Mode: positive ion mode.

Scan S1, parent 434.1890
(58.066,3) (C3H8N+)
(70.066,8) (C4H8N+)
(72.081,26) (C4H10N+)
(84.081,7) (C5H10N+)
(112.039,6) (C5H6NO2+)
(112.112,4) (C7H14N+)
(127.087,21) (C6H11N2O+)
(129.139,4) (C7H17N2+)
(137.046,14)
(151.087,4) (C8H11N2O+)
(159.059,5) (C6H11N2OS+)
(169.097,47) (C8H13N2O2+)
(170.101,4)
(183.114,6) (C9H15N2O2+)
(201.070,28)
(235.057,4)
(240.171,5) (C12H22N3O2+)
(252.084,3) (C8H18N3O2S2+)
(257.198,7) (C12H25N4O2+)
(266.100,3) (C9H20N3O2S2+)
(272.143,5) (C12H22N3O2S+)
(304.115,3) (C12H22N3O2S2+)
(306.130,6) (C12H24N3O2S2+)
(323.157,16) (C12H27N4O2S2+)
(374.168,3) (C15H28N5O2S2+ (loss of C2H4O2))
(392.179,5) (C15H30N5O3S2+ (loss of C2H2O))
(416.179,9) (C17H30N5O3S2+ (loss of H2O))
(434.189,100) (C17H32N5O4S2+ precursor)
Identity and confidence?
Likely formula C17H31N5O4S2 ([M+H]+, ion C17H32N5O4S2+). Confidence 0.87. Retention 0.4 min.

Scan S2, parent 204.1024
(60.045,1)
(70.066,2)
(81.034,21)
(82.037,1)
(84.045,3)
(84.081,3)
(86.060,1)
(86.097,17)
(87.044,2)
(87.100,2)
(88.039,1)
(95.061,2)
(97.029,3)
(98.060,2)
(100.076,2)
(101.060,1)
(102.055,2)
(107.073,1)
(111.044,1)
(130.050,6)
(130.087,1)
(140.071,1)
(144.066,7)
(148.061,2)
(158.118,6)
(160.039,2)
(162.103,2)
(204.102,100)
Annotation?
Ion formula probably C12H14NO2+. A better scan would help confirm this. Retention 0.4 min.

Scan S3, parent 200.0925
(84.045,4) (C4H6NO+)
(86.097,4) (C5H12N+)
(94.065,3)
(121.065,2)
(126.092,16) (C7H12NO+ (loss of C2H2O3))
(128.951,10)
(130.050,4)
(131.975,5)
(135.946,4)
(136.076,3)
(140.071,2)
(146.962,6)
(154.087,100) (C8H12NO2+ (loss of CH2O2))
(155.090,11)
(156.102,7) (C8H14NO2+ (loss of CO2))
(156.139,2)
(158.962,4)
(182.082,10) (C9H12NO3+ (loss of H2O))
(200.092,26) (C9H14NO4+ precursor)
Which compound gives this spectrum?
Ion formula probably C9H14NO4+. Likely class: Carboxylic acids and derivatives. Confidence 0.88. Retention 0.6 min.

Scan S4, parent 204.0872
(70.066,16) (C4H8N+)
(81.034,15) (C5H5O+)
(84.045,43) (C4H6NO+)
(84.081,23) (C5H10N+)
(86.060,16) (C4H8NO+)
(86.097,18) (C5H12N+)
(87.044,15) (C4H7O2+)
(97.029,58) (C5H5O2+)
(98.060,23) (C5H8NO+)
(102.055,23) (C4H8NO2+)
(116.071,14) (C5H10NO2+ (loss of C3H4O3))
(126.055,12) (C6H8NO2+ (loss of C2H6O3))
(129.102,11)
(130.050,100) (C5H8NO3+ (loss of C3H6O2))
(130.087,11) (C6H12NO2+ (loss of C2H2O3))
(138.055,10) (C7H8NO2+ (loss of CH6O3))
(140.071,12) (C7H10NO2+ (loss of CH2O2 + H2O))
(142.033,15)
(144.066,72) (C6H10NO3+ (loss of C2H4O2))
(148.061,31) (C5H10NO4+ (loss of C3H4O))
(158.081,9) (C7H12NO3+ (loss of CH2O2))
(158.118,25)
(158.154,11)
(162.055,84)
(186.059,21)
(186.092,15)
(186.113,10)
(188.038,19)
Which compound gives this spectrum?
Likely formula C8H13NO5 ([M+H]+, ion C8H14NO5+). Confidence 0.80. Retention 0.5 min.

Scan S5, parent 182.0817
(72.937,3)
(87.044,4)
(91.054,6) (C7H7+ benzyl/tropylium)
(95.049,3)
(96.044,4) (C5H6NO+ (loss of C4H6O2))
(113.964,41)
(119.049,21) (C8H7O+ (loss of CH5NO2))
(120.053,2)
(123.044,34) (C7H7O2+ (loss of C2H5NO))
(124.047,2)
(131.975,11)
(136.076,100) (C8H10NO+ tyrosine immonium)
(137.046,3)
(137.079,9)
(141.959,8)
(147.044,20) (C9H7O2+ (loss of H2O + NH3))
(159.013,3)
(159.969,7)
(165.055,44) (C9H9O3+ (loss of NH3))
(166.058,4)
(182.082,20) (C9H12NO3+ precursor)
Which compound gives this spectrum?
[M+H]+ of C9H11NO3, probably Tyrosine, NC(Cc1ccc(O)cc1)C(=O)O. Likely class: Carboxylic acids and derivatives. Confidence 0.79. Retention 0.3 min.
Structure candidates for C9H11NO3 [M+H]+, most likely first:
- Tyrosine, NC(Cc1ccc(O)cc1)C(=O)O 79%
- other 21%

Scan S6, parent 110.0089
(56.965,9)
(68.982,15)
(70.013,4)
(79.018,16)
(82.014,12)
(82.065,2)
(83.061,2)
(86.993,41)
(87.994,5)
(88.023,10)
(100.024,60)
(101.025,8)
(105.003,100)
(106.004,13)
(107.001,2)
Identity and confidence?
Reads as magnesium adduct ion (MgC3H4NO2+). Confidence 0.88. Retention 0.2 min.

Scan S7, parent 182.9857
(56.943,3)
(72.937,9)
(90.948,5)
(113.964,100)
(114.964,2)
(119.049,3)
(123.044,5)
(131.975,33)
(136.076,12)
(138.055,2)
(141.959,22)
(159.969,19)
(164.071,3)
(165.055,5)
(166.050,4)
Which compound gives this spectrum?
Reads as inorganic or metal-containing ion. Confidence 0.80. Retention 0.5 min.

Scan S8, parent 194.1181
(70.065,4) (C4H8N+)
(72.081,4) (C4H10N+)
(74.060,3) (C3H8NO+)
(84.045,12) (C4H6NO+)
(84.081,11) (C5H10N+)
(86.060,3) (C4H8NO+)
(86.097,14) (C5H12N+)
(87.044,3) (C4H7O2+)
(89.060,4)
(96.044,8) (C5H6NO+ (loss of C6H10O))
(100.076,4) (C5H10NO+ (loss of C6H6O))
(101.060,2) (C5H9O2+ (loss of C6H7N))
(107.073,7) (C7H9N+•)
(108.081,5) (C7H10N+ (loss of C4H6O2))
(124.040,5) (C6H6NO2+ (loss of C5H10))
(129.103,4)
(130.087,6) (C6H12NO2+ (loss of C5H4))
(133.032,2)
(147.113,4)
(148.075,2) (C9H10NO+ (loss of C2H6O))
(148.080,3)
(150.092,3) (C9H12NO+ (loss of C2H4O))
(152.071,2) (C8H10NO2+ (loss of C3H6))
(163.062,7)
(175.119,4)
(176.071,2)
(178.087,4) (C10H12NO2+ (loss of CH4))
(194.118,100) (C11H16NO2+ precursor)
What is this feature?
Likely formula C11H15NO2 ([M+H]+, ion C11H16NO2+). Confidence 0.77. Retention 0.3 min.

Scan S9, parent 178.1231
(57.034,1) (C3H5O+)
(73.029,3)
(81.034,3) (C5H5O+ (loss of C6H11N))
(84.081,1) (C5H10N+ (loss of C6H6O))
(85.029,1)
(86.060,1) (C4H8NO+ (loss of C7H8))
(87.044,1)
(88.022,1)
(96.045,1) (C5H6NO+ (loss of C6H10))
(103.039,1)
(105.034,1) (C7H5O+ (loss of C4H11N))
(107.073,1) (C7H9N+•)
(108.081,2) (C7H10N+ (loss of C4H6O))
(116.071,1)
(118.032,2)
(120.081,1) (C8H10N+ (loss of C3H6O))
(121.089,7) (C8H11N+•)
(131.975,2)
(132.081,1) (C9H10N+ (loss of C2H6O))
(133.101,1) (C10H13+ (loss of CH3NO))
(134.061,1) (C8H8NO+ (loss of C3H8))
(136.076,1) (C8H10NO+ (loss of C3H6))
(145.065,2)
(160.051,1)
(160.076,2)
(161.071,1)
(163.076,2)
(178.123,100) (C11H16NO+ precursor)
What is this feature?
Likely formula C11H15NO ([M+H]+, ion C11H16NO+). Confidence 0.86. Retention 0.5 min.
Structure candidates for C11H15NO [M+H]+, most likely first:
- 4-(Diethylamino)benzaldehyde, CCN(CC)c1ccc(C=O)cc1 26%
- CCC(=O)c1c(C)cc2n1CCC2 4%
- other 70%

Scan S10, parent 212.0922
(57.034,6) (C3H5O+)
(69.034,4) (C4H5O+)
(70.065,17) (C4H8N+)
(71.049,20) (C4H7O+)
(81.034,4) (C5H5O+)
(84.081,14) (C5H10N+)
(87.044,19) (C4H7O2+)
(96.044,34) (C5H6NO+)
(99.044,7) (C5H7O2+)
(103.039,3) (C4H7O3+)
(108.045,10) (C6H6NO+)
(110.060,10) (C6H8NO+)
(110.071,5)
(116.071,4) (C5H10NO2+ (loss of C5H4O2))
(117.055,5) (C5H9O3+ (loss of C5H5NO))
(123.092,4)
(126.055,20) (C6H8NO2+ (loss of C4H6O2))
(136.076,4) (C8H10NO+ (loss of C2H4O3))
(166.087,9) (C9H12NO2+ (loss of CH2O2))
(167.118,11)
(168.066,5) (C8H10NO3+ (loss of C2H4O))
(168.102,6) (C9H14NO2+ (loss of CO2))
(168.113,7)
(194.082,13) (C10H12NO3+ (loss of H2O))
(195.077,3)
(195.113,28)
(196.061,3) (C9H10NO4+ (loss of CH4))
(212.092,100) (C10H14NO4+ precursor)
Annotation?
Ion formula probably C10H14NO4+. Confidence 0.54. Retention 0.3 min.

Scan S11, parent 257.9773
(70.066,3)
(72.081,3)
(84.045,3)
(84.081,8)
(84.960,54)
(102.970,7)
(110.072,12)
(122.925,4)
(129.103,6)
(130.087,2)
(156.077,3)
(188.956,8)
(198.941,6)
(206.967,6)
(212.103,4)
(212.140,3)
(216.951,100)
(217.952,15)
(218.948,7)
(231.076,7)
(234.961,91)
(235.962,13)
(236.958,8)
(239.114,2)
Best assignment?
Reads as inorganic or metal-containing ion. Confidence 0.80. Retention 0.2 min.

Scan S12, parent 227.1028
(70.066,100) (C4H8N+)
(71.069,4)
(84.045,20) (C4H6NO+)
(84.081,3)
(98.060,2)
(100.112,8)
(116.071,6) (C5H10NO2+)
(136.076,2)
(163.087,2)
(167.082,4) (C8H11N2O2+ (loss of C2H4O2))
(181.098,46) (C9H13N2O2+ (loss of CH2O2))
(182.101,5)
(209.093,51) (C10H13N2O3+ (loss of H2O))
(209.165,2)
(210.096,6)
(227.103,28) (C10H15N2O4+ precursor)
Annotation?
Likely Cyclo(Pro-Glu), O=C(O)CCC1NC(=O)C2CCCN2C1=O or a close isomer (C10H14N2O4, [M+H]+). Likely class: Carboxylic acids and derivatives. Confidence 0.73. Retention 0.5 min.
Structure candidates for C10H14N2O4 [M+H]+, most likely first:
- Cyclo(Pro-Glu), O=C(O)CCC1NC(=O)C2CCCN2C1=O 73%
- other 27%

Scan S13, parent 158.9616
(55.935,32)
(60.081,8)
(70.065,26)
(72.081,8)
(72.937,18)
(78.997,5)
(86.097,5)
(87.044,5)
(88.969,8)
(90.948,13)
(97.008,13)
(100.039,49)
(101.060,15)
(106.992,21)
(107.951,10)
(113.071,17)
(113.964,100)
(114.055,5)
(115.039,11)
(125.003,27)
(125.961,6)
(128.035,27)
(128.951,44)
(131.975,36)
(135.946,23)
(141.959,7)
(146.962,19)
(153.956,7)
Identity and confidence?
Reads as iron adduct ion (FeC3H5NO3+). Confidence 0.96. Retention 0.5 min.

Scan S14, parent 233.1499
(56.050,8) (C3H6N+)
(58.066,4)
(74.060,100) (C3H8NO+)
(75.064,3)
(84.045,3)
(86.097,25) (C5H12N+)
(101.071,6) (C4H9N2O+)
(132.102,33) (C6H14NO2+)
(133.106,3)
(142.123,2)
(143.118,4)
(169.134,2)
(187.145,29) (C9H19N2O2+ (loss of CH2O2))
(188.148,3)
(215.139,6) (C10H19N2O3+ (loss of H2O))
(233.150,16) (C10H21N2O4+ precursor)
Best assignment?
Likely formula C10H20N2O4 ([M+H]+, ion C10H21N2O4+). Likely class: Carboxylic acids and derivatives. Confidence 0.99. Retention 0.5 min.
Structure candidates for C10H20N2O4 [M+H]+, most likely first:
- Threonylleucine, CC(C)CC(NC(=O)C(N)C(C)O)C(=O)O 30%
- Thr-Ile, CCC(C)C(NC(=O)C(N)C(C)O)C(=O)O 10%
- other 60%

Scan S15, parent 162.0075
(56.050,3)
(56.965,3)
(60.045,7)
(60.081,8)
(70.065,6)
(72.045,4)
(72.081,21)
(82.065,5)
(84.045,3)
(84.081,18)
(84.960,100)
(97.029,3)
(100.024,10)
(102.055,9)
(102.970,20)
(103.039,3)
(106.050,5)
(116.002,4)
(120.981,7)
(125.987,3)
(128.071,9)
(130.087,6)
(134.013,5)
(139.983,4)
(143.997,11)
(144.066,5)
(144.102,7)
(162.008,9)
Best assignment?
Reads as inorganic or metal-containing ion. A better scan would help confirm this. Confidence 0.78. Retention 0.2 min.

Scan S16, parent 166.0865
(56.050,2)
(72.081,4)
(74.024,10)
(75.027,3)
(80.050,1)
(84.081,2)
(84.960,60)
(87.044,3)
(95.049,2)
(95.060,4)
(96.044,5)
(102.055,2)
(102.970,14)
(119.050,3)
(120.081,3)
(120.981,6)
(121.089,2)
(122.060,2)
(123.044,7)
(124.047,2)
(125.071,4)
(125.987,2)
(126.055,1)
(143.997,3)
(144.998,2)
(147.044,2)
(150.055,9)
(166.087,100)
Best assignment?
Ion formula C9H12NO2+; adduct and structure open. A better scan would help confirm this. Retention 0.3 min.

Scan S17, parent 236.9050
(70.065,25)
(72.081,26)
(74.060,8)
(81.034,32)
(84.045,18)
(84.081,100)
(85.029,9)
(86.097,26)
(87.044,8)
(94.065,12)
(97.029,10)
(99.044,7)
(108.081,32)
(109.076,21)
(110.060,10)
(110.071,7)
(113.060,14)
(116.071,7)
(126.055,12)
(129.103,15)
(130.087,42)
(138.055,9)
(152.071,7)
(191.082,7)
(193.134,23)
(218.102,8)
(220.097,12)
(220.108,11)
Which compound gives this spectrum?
Formula: undetermined. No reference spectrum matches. Retention 0.2 min.

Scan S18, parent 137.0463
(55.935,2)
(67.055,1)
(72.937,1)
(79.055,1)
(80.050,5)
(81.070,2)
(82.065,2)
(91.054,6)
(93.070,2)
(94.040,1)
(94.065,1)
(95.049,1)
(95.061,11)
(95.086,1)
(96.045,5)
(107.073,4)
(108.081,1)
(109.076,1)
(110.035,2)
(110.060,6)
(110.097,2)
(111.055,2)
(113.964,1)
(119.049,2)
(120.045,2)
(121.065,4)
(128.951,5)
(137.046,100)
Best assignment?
Ion formula probably C5H5N4O+. Retention 0.5 min.

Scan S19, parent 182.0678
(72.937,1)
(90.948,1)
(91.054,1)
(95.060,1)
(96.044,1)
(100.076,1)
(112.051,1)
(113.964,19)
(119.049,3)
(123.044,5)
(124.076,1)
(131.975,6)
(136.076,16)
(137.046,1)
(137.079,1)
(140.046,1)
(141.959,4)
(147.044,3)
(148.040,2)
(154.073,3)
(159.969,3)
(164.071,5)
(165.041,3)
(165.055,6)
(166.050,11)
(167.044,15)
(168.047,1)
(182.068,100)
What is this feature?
Ion formula probably C6H8N5O2+. A better scan would help confirm this. Retention 0.4 min.

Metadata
Organism or sample type: Homo sapiens
MS platform: Q Exactive
Preparation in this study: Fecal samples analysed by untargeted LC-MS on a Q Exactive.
Material: feces
Clinical group: inflammatory bowel disease
Project: IBD Stool Samples Metabolomics
Keywords: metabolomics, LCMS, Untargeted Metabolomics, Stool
